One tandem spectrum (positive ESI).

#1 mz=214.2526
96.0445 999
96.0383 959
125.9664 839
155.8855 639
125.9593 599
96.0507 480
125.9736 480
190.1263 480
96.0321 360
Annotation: Best ion formula, uncertain: C14H32N+. Much of the strong signal is not assigned to this ion. RT = 9.7 min

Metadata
Organism listed for the study: Fungi
Acquired on: micrOTOF
Study design: Crude extracts of fungal strains isolated from the root endosphere of various plant species across Europe were profiled by UPLC-HR-ESI-MS/MS for chemotaxonomy. Each run is a different strain grown in pure culture, so there is no designed comparison between conditions.
Preparation in this study: Crude extracts of fungal pure cultures analysed by UPLC-HR-ESI-MS/MS on a micrOTOF instrument.
Sample: material: crude extract of pure culture; setting: root endosphere of plants, Europe; method: UPLC-HR-ESI-MS/MS micrOTOF
Study: Metabolomics-based chemotaxonomy of root endophytic fungi - UPLC-HR-ESI-MS/MS dataset
Tags: Endophytes, Fungi
Repository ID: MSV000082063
